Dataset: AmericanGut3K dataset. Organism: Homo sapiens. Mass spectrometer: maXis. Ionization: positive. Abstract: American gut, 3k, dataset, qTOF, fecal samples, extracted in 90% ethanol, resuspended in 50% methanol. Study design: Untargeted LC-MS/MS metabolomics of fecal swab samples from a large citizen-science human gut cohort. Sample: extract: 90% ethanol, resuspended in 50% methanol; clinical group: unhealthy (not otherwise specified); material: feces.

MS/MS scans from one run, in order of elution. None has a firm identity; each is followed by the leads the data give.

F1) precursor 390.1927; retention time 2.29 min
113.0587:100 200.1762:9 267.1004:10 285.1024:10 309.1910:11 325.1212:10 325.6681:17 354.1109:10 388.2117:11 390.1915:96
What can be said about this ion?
Unknown.

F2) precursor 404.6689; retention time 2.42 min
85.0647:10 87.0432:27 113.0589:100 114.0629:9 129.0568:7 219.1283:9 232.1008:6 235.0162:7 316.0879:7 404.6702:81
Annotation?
Fragments with one fitting formula: 87.0432 C4H7O2+.

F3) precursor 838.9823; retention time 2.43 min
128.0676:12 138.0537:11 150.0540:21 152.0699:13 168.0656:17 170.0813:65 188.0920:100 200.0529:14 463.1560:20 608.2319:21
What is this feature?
Fragments with one fitting formula: 170.0813 C8H12NO3+, 168.0656 C8H10NO3+.

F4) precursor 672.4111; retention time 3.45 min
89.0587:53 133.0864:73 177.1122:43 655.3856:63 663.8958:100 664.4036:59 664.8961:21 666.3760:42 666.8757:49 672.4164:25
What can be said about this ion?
Neutral losses: NH3 to 655.3856. Tentative composition C31H62NO14+. This ion alone may not settle the call.

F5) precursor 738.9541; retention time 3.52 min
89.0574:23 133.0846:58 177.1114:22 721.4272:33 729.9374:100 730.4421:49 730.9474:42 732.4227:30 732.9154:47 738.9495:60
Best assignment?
Unknown.

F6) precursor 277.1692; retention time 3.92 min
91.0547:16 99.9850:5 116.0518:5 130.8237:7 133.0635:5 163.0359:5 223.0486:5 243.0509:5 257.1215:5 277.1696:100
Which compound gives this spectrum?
Tentative composition C19H21N2+. A better scan would help confirm this.

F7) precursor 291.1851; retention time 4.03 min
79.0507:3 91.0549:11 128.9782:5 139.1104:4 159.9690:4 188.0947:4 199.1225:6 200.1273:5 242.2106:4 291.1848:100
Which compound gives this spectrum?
Assigned ions: 199.1225 C13H15N2+, 91.0549 C7H7+. Tentative composition C20H23N2+.

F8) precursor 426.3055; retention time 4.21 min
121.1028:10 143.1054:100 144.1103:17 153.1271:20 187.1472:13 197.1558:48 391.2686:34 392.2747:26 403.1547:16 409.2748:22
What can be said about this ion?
Neutral losses: H2O + NH3 to 391.2686. Ion C20H44NO8+, likely [M+NH4]+ of C20H40O8; structure open. A better scan would help confirm this.
Possible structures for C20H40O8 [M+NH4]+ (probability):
- CCCCCCCC(=O)OCCOCCOCCOCCOCCOCCO, p=0.26
- CCCCC(CC)C(=O)OCCOCCOCCOCCOCCOCCO, p=0.21
- other, p=0.53

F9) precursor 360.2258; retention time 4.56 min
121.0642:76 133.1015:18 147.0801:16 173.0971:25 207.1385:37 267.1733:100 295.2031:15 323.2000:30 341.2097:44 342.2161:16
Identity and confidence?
Fragments with one fitting formula: 133.1015 C10H13+. Formula candidates: C20H30N3O3+, score 0.49.

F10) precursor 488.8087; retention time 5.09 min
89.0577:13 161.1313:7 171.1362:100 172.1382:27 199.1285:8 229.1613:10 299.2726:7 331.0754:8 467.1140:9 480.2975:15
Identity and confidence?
Fragments with one fitting formula: 161.1313 C12H17+.

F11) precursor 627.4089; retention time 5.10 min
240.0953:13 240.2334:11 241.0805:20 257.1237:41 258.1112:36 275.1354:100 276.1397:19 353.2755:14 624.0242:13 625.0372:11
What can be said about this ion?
Fragments: 275.1354 C10H19N4O5+, 258.1112 C15H16NO3+, 241.0805 C10H13N2O5+. Ion C30H55N6O8+, likely [M+H]+ of C30H54N6O8; structure open. Likely class: Polypeptides.
Possible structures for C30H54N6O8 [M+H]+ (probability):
- CCC(C)CCCCCCCCCCC(=O)NC(CCC(N)=O)C(=O)NC(CCC(N)=O)C(=O)NC(CCC(N)=O)C(=O)O (in silico), p=0.06
- CCCCCCCCCCCCCCC(=O)NC(CCC(N)=O)C(=O)NC(CCC(N)=O)C(=O)NC(CCC(N)=O)C(=O)O (in silico), p=0.05
- CC(C)CCCCCCCCCCCC(=O)NC(CCC(N)=O)C(=O)NC(CCC(N)=O)C(=O)NC(CCC(N)=O)C(=O)O (in silico), p=0.04
- other, p=0.85

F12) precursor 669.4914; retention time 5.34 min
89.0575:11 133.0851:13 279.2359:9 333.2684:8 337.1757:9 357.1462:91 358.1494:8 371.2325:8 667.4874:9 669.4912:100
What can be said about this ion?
Tentative composition C36H70NaO9+. This ion alone may not settle the call.

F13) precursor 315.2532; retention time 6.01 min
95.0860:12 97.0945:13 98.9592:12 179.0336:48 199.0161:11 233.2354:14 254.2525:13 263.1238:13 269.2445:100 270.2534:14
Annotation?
Ion C18H35O4+, likely [M+H]+ of C18H34O4; structure open. Much of the strong signal is not assigned to this ion.

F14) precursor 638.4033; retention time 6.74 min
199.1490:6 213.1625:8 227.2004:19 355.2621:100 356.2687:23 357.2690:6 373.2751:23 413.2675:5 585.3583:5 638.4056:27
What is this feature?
The ion is C38H56NO7+. A better scan would help confirm this.

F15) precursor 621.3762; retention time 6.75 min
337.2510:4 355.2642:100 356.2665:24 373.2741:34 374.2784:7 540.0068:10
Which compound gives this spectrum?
Main product ions: 373.2741 C24H37O3+, 355.2642 C24H35O2+, 337.2510 C24H33O+. Tentative composition C38H53O7+.
Possible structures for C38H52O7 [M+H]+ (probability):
- COc1ccc2cc(C(C)C(=O)OC3CCC4(C)C(C3)CC(O)C3C4CC(O)C4(C)C(C(C)CCC(=O)O)CCC34)ccc2c1 (in silico), p=0.13
- other, p=0.87

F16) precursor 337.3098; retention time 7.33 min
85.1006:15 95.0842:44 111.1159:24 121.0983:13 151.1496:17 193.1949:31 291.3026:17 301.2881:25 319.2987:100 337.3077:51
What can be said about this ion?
Neutral losses: H2O to 319.2987, 2 H2O to 301.2881, CH2O2 to 291.3026. Tentatively the lipid FA 22:2 (C22H40O2, [M+H]+).
